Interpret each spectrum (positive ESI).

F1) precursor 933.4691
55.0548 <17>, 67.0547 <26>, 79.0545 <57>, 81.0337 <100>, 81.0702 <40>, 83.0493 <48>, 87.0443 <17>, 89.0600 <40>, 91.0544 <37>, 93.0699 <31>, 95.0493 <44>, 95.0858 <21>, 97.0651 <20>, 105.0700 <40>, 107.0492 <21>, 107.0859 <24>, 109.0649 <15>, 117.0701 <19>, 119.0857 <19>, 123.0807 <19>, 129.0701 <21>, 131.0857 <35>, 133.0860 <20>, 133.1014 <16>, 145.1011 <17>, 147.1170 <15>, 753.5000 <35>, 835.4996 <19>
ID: Low-mass fragments fit 147.1170 C11H15+, 145.1011 C11H13+, 131.0857 C10H11+, 129.0701 C10H9+, 123.0807 C8H11O+, 119.0857 C9H11+, 117.0701 C9H9+, 109.0649 C7H9O+, 107.0859 C8H11+, 107.0492 C7H7O+, 105.0700 C8H9+, 97.0651 C6H9O+, 95.0858 C7H11+, 95.0493 C6H7O+, 93.0699 C7H9+, 91.0544 C7H7+, 89.0600 C4H9O2+, 87.0443 C4H7O2+, 83.0493 C5H7O+, 81.0702 C6H9+, 81.0337 C5H5O+, 79.0545 C6H7+, 67.0547 C5H7+, 55.0548 C4H7+. Possible markers: 91.0544 (benzyl or tropylium), 89.0600 (polyethylene glycol unit). Elutes at 357 s.

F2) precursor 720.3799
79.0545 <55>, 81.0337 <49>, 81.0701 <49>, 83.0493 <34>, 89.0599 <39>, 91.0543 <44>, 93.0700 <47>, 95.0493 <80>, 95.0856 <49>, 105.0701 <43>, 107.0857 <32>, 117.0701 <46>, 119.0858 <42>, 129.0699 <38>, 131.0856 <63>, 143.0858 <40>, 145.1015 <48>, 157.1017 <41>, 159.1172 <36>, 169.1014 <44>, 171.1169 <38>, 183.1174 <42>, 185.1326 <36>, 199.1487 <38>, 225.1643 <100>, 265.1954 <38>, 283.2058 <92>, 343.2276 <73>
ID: Formula candidates: C34H58NO15+ (100% of fragment height). The first would be C34H54O15 as [M+NH4]+. If C34H58NO15+: peaks explained: 343.2276 C22H31O3+, 283.2058 C20H27O+, 265.1954 C20H25+, 225.1643 C17H21+, 199.1487 C15H19+, 185.1326 C14H17+, 183.1174 C14H15+, 171.1169 C13H15+, 169.1014 C13H13+, 159.1172 C12H15+, 157.1017 C12H13+, 145.1015 C11H13+, 143.0858 C11H11+, 131.0856 C10H11+, 129.0699 C10H9+, 119.0858 C9H11+, 117.0701 C9H9+, 107.0857 C8H11+, 105.0701 C8H9+, 95.0856 C7H11+, 95.0493 C6H7O+, 93.0700 C7H9+, 91.0543 C7H7+, 89.0599 C4H9O2+, 83.0493 C5H7O+, 81.0701 C6H9+, 81.0337 C5H5O+, 79.0545 C6H7+. Elutes at 355 s.

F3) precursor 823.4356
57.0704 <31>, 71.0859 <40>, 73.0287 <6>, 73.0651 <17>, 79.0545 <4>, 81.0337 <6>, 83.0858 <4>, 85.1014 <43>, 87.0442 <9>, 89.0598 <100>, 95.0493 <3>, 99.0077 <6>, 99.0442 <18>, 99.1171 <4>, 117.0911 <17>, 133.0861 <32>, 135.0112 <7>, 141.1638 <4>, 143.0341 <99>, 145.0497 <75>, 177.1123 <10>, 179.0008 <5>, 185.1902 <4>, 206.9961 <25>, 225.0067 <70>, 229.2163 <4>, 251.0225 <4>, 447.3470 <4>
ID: Low-mass fragments fit 145.0497 C6H9O4+, 143.0341 C6H7O4+, 117.0911 C6H13O2+, 99.0442 C5H7O2+, 99.0077 C4H3O3+, 89.0598 C4H9O2+, 87.0442 C4H7O2+, 85.1014 C6H13+, 81.0337 C5H5O+, 73.0651 C4H9O+, 73.0287 C3H5O2+, 71.0859 C5H11+, 57.0704 C4H9+. Possible markers: 89.0598 (polyethylene glycol unit). Elutes at 354 s.

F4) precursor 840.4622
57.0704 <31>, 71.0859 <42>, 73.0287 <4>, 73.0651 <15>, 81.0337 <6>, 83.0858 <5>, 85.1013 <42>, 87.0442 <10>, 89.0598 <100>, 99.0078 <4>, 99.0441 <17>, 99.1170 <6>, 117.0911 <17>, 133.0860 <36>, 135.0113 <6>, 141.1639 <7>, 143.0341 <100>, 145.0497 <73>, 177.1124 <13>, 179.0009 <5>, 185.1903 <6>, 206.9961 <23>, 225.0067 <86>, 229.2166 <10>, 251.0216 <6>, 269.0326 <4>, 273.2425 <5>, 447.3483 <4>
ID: Ion formula probably C36H74NO18S+. Estimated probability 0.68. Elutes at 354 s.
Annotated peaks: 57.0704 = C4H9+; 71.0859 = C5H11+; 73.0287 = C3H5O2+; 73.0651 = C4H9O+; 81.0337 = C5H5O+; 83.0858 = C6H11+; 85.1013 = C6H13+; 87.0442 = C4H7O2+; 89.0598 = C4H9O2+; 99.0441 = C5H7O2+; 99.1170 = C7H15+; 117.0911 = C6H13O2+; 135.0113 = C4H7O3S+; 141.1639 = C10H21+; 143.0341 = C6H7O4+; 145.0497 = C6H9O4+; 179.0009 = C5H7O5S+; 185.1903 = C12H25O+; 206.9961 = C6H7O6S+; 225.0067 = C6H9O7S+; 229.2166 = C14H29O2+; 269.0326 = C8H13O8S+; 273.2425 = C16H33O3+; 447.3483 = C28H47O4+

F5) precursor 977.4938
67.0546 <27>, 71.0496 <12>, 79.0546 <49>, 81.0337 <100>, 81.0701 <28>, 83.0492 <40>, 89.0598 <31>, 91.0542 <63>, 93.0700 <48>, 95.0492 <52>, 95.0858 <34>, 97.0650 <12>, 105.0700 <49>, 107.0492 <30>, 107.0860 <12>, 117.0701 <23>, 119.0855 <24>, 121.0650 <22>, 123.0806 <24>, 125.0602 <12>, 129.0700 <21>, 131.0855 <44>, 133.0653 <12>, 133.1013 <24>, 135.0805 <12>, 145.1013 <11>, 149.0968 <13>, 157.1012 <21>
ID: Low-mass fragments fit 157.1012 C12H13+, 149.0968 C10H13O+, 145.1013 C11H13+, 135.0805 C9H11O+, 131.0855 C10H11+, 129.0700 C10H9+, 125.0602 C7H9O2+, 123.0806 C8H11O+, 121.0650 C8H9O+, 119.0855 C9H11+, 117.0701 C9H9+, 107.0860 C8H11+, 107.0492 C7H7O+, 105.0700 C8H9+, 97.0650 C6H9O+, 95.0858 C7H11+, 95.0492 C6H7O+, 93.0700 C7H9+, 91.0542 C7H7+, 89.0598 C4H9O2+, 83.0492 C5H7O+, 81.0701 C6H9+, 81.0337 C5H5O+, 79.0546 C6H7+, 71.0496 C4H7O+, 67.0546 C5H7+. Possible markers: 91.0542 (benzyl or tropylium), 89.0598 (polyethylene glycol unit). Elutes at 358 s.

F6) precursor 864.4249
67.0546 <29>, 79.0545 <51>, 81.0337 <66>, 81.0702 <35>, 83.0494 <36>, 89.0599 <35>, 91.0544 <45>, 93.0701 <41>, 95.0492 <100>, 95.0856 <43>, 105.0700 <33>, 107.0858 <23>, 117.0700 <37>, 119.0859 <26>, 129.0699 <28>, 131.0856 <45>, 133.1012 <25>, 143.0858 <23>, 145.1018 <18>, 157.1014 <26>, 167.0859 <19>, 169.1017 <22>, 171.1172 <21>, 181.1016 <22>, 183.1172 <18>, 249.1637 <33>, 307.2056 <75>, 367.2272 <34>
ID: Low-mass fragments fit 171.1172 C13H15+, 169.1017 C13H13+, 157.1014 C12H13+, 145.1018 C11H13+, 143.0858 C11H11+, 131.0856 C10H11+, 129.0699 C10H9+, 119.0859 C9H11+, 117.0700 C9H9+, 107.0858 C8H11+, 105.0700 C8H9+, 95.0856 C7H11+, 95.0492 C6H7O+, 93.0701 C7H9+, 91.0544 C7H7+, 89.0599 C4H9O2+, 83.0494 C5H7O+, 81.0702 C6H9+, 81.0337 C5H5O+, 79.0545 C6H7+, 67.0546 C5H7+. Possible markers: 91.0544 (benzyl or tropylium), 89.0599 (polyethylene glycol unit). Elutes at 357 s.

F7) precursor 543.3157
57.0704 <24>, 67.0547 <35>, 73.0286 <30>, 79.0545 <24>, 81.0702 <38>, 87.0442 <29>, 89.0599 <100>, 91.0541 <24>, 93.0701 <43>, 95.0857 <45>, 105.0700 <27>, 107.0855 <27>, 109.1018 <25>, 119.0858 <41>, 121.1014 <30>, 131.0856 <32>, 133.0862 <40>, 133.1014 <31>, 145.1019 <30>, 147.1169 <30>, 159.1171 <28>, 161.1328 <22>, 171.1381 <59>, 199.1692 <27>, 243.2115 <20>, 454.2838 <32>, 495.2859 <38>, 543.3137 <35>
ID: Formula candidates: C28H47O10+ (90% of fragment height). If C28H47O10+: peaks explained: 243.2115 C18H27+, 199.1692 C12H23O2+, 171.1381 C10H19O2+, 161.1328 C12H17+, 159.1171 C12H15+, 147.1169 C11H15+, 145.1019 C11H13+, 131.0856 C10H11+, 121.1014 C9H13+, 119.0858 C9H11+, 109.1018 C8H13+, 107.0855 C8H11+, 105.0700 C8H9+, 95.0857 C7H11+, 93.0701 C7H9+, 91.0541 C7H7+, 89.0599 C4H9O2+, 87.0442 C4H7O2+, 81.0702 C6H9+, 79.0545 C6H7+, 73.0286 C3H5O2+, 67.0547 C5H7+, 57.0704 C4H9+. Elutes at 356 s.

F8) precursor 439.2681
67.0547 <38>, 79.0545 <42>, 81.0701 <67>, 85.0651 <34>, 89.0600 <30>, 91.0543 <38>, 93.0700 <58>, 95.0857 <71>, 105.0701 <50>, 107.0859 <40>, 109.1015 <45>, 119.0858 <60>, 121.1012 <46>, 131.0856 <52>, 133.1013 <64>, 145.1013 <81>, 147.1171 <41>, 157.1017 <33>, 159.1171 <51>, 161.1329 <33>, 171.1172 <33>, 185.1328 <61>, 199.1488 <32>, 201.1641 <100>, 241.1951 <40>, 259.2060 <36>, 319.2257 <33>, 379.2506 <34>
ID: Mass differences fit C6H12O6 to 259.2060. Formula candidates: C24H39O7+ (100% of fragment height). If C24H39O7+: fragments: 259.2060 C18H27O+, 241.1951 C18H25+, 201.1641 C15H21+, 199.1488 C15H19+, 185.1328 C14H17+, 171.1172 C13H15+, 161.1329 C12H17+, 159.1171 C12H15+, 157.1017 C12H13+, 147.1171 C11H15+, 145.1013 C11H13+, 131.0856 C10H11+, 121.1012 C9H13+, 119.0858 C9H11+, 109.1015 C8H13+, 107.0859 C8H11+, 105.0701 C8H9+, 95.0857 C7H11+, 93.0700 C7H9+, 91.0543 C7H7+, 85.0651 C5H9O+, 81.0701 C6H9+, 79.0545 C6H7+, 67.0547 C5H7+. Elutes at 355 s.

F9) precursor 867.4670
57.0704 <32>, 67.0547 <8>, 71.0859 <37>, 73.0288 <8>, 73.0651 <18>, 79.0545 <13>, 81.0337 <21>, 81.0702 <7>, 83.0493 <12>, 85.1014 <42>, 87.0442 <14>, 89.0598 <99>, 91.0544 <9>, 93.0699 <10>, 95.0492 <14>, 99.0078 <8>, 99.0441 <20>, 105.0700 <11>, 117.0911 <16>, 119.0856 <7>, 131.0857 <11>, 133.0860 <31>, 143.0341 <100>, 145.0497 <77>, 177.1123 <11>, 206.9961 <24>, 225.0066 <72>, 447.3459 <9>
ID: Low-mass fragments fit 145.0497 C6H9O4+, 143.0341 C6H7O4+, 131.0857 C10H11+, 119.0856 C9H11+, 117.0911 C6H13O2+, 105.0700 C8H9+, 99.0441 C5H7O2+, 99.0078 C4H3O3+, 95.0492 C6H7O+, 93.0699 C7H9+, 91.0544 C7H7+, 89.0598 C4H9O2+, 87.0442 C4H7O2+, 85.1014 C6H13+, 83.0493 C5H7O+, 81.0702 C6H9+, 81.0337 C5H5O+, 79.0545 C6H7+, 73.0651 C4H9O+, 73.0288 C3H5O2+, 71.0859 C5H11+, 67.0547 C5H7+, 57.0704 C4H9+. Possible markers: 89.0598 (polyethylene glycol unit). Elutes at 356 s.

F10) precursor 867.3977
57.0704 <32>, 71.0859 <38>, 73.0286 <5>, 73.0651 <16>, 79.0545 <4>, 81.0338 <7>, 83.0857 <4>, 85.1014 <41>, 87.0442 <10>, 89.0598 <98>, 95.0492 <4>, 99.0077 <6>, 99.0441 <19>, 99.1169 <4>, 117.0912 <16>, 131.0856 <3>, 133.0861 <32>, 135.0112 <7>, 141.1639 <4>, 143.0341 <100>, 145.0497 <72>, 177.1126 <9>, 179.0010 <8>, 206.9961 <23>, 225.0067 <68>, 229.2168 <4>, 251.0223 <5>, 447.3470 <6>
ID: Low-mass fragments fit 145.0497 C6H9O4+, 143.0341 C6H7O4+, 117.0912 C6H13O2+, 99.0441 C5H7O2+, 99.0077 C4H3O3+, 89.0598 C4H9O2+, 87.0442 C4H7O2+, 85.1014 C6H13+, 81.0338 C5H5O+, 73.0651 C4H9O+, 73.0286 C3H5O2+, 71.0859 C5H11+, 57.0704 C4H9+. Possible markers: 89.0598 (polyethylene glycol unit). Elutes at 355 s.

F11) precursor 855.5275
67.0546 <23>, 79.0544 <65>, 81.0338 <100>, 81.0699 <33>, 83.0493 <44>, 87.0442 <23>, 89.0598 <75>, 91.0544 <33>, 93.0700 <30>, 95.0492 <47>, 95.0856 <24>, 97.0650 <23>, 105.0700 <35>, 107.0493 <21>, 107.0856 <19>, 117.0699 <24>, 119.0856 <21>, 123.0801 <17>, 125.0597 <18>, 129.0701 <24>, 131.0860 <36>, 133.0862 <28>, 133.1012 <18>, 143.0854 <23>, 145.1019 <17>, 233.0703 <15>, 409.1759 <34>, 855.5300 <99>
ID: Tentatively CCCCCCCCCC(=O)OCCOCCOCCOCCOCCOCCOCCOCCOCCOCCOCCOCCOCCOCCOCCO (C40H80O17, [M+Na]+). Class: Fatty Acyls. Another ion of the same compound would help confirm this. Estimated probability 0.62. Elutes at 359 s.
Annotated peaks: 67.0546 = C5H7+; 79.0544 = C6H7+; 81.0338 = C5H5O+; 81.0699 = C6H9+; 83.0493 = C5H7O+; 87.0442 = C4H7O2+; 89.0598 = C4H9O2+; 91.0544 = C7H7+; 93.0700 = C7H9+; 95.0492 = C6H7O+; 95.0856 = C7H11+; 97.0650 = C6H9O+; 105.0700 = C8H9+; 107.0493 = C7H7O+; 107.0856 = C8H11+; 117.0699 = C9H9+; 119.0856 = C9H11+; 123.0801 = C8H11O+; 125.0597 = C7H9O2+; 129.0701 = C10H9+; 131.0860 = C10H11+; 143.0854 = C11H11+; 145.1019 = C11H13+; 855.5300 = C40H80NaO17+ precursor

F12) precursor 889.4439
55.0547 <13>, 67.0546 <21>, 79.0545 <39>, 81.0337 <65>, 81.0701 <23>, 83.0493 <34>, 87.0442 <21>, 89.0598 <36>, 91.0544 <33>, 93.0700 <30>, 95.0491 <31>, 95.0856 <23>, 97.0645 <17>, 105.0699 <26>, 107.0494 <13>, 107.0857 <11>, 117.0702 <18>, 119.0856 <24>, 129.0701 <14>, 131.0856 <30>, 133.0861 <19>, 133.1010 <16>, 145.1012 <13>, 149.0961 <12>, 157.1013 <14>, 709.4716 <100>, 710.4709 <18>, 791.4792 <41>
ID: Low-mass fragments fit 157.1013 C12H13+, 149.0961 C10H13O+, 145.1012 C11H13+, 131.0856 C10H11+, 129.0701 C10H9+, 119.0856 C9H11+, 117.0702 C9H9+, 107.0857 C8H11+, 107.0494 C7H7O+, 105.0699 C8H9+, 95.0856 C7H11+, 95.0491 C6H7O+, 93.0700 C7H9+, 91.0544 C7H7+, 89.0598 C4H9O2+, 87.0442 C4H7O2+, 83.0493 C5H7O+, 81.0701 C6H9+, 81.0337 C5H5O+, 79.0545 C6H7+, 67.0546 C5H7+, 55.0547 C4H7+. Possible markers: 91.0544 (benzyl or tropylium), 89.0598 (polyethylene glycol unit). Elutes at 356 s.

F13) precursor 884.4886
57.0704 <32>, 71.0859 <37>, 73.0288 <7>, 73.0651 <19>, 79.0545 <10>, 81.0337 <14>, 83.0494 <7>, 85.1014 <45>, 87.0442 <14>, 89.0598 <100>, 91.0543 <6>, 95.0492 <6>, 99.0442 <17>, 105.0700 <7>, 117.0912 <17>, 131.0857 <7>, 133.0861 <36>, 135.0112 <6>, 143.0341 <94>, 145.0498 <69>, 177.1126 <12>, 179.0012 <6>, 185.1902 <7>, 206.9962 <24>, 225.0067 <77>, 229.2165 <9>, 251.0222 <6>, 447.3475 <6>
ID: Low-mass fragments fit 145.0498 C6H9O4+, 143.0341 C6H7O4+, 131.0857 C10H11+, 117.0912 C6H13O2+, 105.0700 C8H9+, 99.0442 C5H7O2+, 95.0492 C6H7O+, 91.0543 C7H7+, 89.0598 C4H9O2+, 87.0442 C4H7O2+, 85.1014 C6H13+, 83.0494 C5H7O+, 81.0337 C5H5O+, 79.0545 C6H7+, 73.0651 C4H9O+, 73.0288 C3H5O2+, 71.0859 C5H11+, 57.0704 C4H9+. Possible markers: 89.0598 (polyethylene glycol unit). Elutes at 356 s.

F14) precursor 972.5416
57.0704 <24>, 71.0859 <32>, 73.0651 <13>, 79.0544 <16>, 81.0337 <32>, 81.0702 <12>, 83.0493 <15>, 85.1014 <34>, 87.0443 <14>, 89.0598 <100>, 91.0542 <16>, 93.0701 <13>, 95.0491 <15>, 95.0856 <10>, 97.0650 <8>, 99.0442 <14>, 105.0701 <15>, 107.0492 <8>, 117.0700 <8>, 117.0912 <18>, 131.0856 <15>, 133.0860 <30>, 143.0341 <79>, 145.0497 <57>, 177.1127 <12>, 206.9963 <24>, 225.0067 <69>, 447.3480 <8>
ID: Low-mass fragments fit 145.0497 C6H9O4+, 143.0341 C6H7O4+, 131.0856 C10H11+, 117.0912 C6H13O2+, 117.0700 C9H9+, 107.0492 C7H7O+, 105.0701 C8H9+, 99.0442 C5H7O2+, 97.0650 C6H9O+, 95.0856 C7H11+, 95.0491 C6H7O+, 93.0701 C7H9+, 91.0542 C7H7+, 89.0598 C4H9O2+, 87.0443 C4H7O2+, 85.1014 C6H13+, 83.0493 C5H7O+, 81.0702 C6H9+, 81.0337 C5H5O+, 79.0544 C6H7+, 73.0651 C4H9O+, 71.0859 C5H11+, 57.0704 C4H9+. Possible markers: 91.0542 (benzyl or tropylium), 89.0598 (polyethylene glycol unit). Elutes at 358 s.

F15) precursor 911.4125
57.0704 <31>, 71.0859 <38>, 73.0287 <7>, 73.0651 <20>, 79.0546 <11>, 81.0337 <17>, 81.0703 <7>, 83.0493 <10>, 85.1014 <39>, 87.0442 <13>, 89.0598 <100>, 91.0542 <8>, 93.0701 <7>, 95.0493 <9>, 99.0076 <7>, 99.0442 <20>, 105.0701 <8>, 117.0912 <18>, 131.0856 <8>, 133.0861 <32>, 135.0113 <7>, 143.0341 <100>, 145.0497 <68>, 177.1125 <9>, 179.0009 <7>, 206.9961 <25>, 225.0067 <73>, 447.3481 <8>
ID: Low-mass fragments fit 145.0497 C6H9O4+, 143.0341 C6H7O4+, 131.0856 C10H11+, 117.0912 C6H13O2+, 105.0701 C8H9+, 99.0442 C5H7O2+, 99.0076 C4H3O3+, 95.0493 C6H7O+, 93.0701 C7H9+, 91.0542 C7H7+, 89.0598 C4H9O2+, 87.0442 C4H7O2+, 85.1014 C6H13+, 83.0493 C5H7O+, 81.0703 C6H9+, 81.0337 C5H5O+, 79.0546 C6H7+, 73.0651 C4H9O+, 73.0287 C3H5O2+, 71.0859 C5H11+, 57.0704 C4H9+. Possible markers: 89.0598 (polyethylene glycol unit). Elutes at 357 s.

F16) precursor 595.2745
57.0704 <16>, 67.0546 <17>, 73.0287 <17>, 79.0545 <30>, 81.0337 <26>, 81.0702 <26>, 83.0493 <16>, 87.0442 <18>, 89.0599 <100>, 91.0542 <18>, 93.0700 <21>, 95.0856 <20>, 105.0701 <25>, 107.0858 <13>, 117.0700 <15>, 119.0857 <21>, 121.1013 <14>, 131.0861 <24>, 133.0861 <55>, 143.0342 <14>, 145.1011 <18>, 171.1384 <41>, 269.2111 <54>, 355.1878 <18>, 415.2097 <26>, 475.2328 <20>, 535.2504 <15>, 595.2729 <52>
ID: Low-mass fragments fit 171.1384 C10H19O2+, 145.1011 C11H13+, 143.0342 C6H7O4+, 131.0861 C10H11+, 121.1013 C9H13+, 119.0857 C9H11+, 117.0700 C9H9+, 107.0858 C8H11+, 105.0701 C8H9+, 95.0856 C7H11+, 93.0700 C7H9+, 91.0542 C7H7+, 89.0599 C4H9O2+, 87.0442 C4H7O2+, 83.0493 C5H7O+, 81.0702 C6H9+, 81.0337 C5H5O+, 79.0545 C6H7+, 73.0287 C3H5O2+, 67.0546 C5H7+, 57.0704 C4H9+. Possible markers: 91.0542 (benzyl or tropylium), 89.0599 (polyethylene glycol unit). Elutes at 355 s.

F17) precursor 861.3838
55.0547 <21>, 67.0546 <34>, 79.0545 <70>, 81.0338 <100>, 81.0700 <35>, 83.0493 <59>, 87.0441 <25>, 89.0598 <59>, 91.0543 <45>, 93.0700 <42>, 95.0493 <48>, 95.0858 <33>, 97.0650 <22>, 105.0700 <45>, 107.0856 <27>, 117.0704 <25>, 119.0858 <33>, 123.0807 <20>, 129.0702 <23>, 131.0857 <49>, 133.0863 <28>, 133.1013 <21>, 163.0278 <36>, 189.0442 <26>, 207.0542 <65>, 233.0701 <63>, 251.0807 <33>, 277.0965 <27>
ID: Low-mass fragments fit 131.0857 C10H11+, 129.0702 C10H9+, 123.0807 C8H11O+, 119.0858 C9H11+, 117.0704 C9H9+, 107.0856 C8H11+, 105.0700 C8H9+, 97.0650 C6H9O+, 95.0858 C7H11+, 95.0493 C6H7O+, 93.0700 C7H9+, 91.0543 C7H7+, 89.0598 C4H9O2+, 87.0441 C4H7O2+, 83.0493 C5H7O+, 81.0700 C6H9+, 81.0338 C5H5O+, 79.0545 C6H7+, 67.0546 C5H7+, 55.0547 C4H7+. Possible markers: 91.0543 (benzyl or tropylium), 89.0598 (polyethylene glycol unit). Elutes at 355 s.

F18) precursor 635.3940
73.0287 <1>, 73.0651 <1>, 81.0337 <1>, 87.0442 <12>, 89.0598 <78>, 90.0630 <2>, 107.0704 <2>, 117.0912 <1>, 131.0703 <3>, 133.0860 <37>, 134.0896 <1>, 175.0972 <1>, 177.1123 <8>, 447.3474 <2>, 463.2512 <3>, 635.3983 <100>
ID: Low-mass fragments fit 89.0598 C4H9O2+, 87.0442 C4H7O2+. Possible markers: 89.0598 (polyethylene glycol unit). Elutes at 358 s.

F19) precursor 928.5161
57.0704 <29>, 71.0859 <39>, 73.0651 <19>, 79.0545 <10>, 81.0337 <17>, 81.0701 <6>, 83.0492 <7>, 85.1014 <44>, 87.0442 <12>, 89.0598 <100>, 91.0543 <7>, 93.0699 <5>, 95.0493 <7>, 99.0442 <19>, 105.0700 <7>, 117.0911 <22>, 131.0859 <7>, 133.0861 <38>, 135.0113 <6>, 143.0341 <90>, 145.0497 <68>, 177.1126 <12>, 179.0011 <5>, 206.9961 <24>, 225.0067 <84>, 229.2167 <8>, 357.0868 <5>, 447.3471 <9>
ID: Low-mass fragments fit 145.0497 C6H9O4+, 143.0341 C6H7O4+, 131.0859 C10H11+, 117.0911 C6H13O2+, 105.0700 C8H9+, 99.0442 C5H7O2+, 95.0493 C6H7O+, 93.0699 C7H9+, 91.0543 C7H7+, 89.0598 C4H9O2+, 87.0442 C4H7O2+, 85.1014 C6H13+, 83.0492 C5H7O+, 81.0701 C6H9+, 81.0337 C5H5O+, 79.0545 C6H7+, 73.0651 C4H9O+, 71.0859 C5H11+, 57.0704 C4H9+. Possible markers: 89.0598 (polyethylene glycol unit). Elutes at 357 s.

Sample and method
MS platform: Q Exactive
Method: C18 RP-UHPLC Q Exactive positive
Run type: blank
Title: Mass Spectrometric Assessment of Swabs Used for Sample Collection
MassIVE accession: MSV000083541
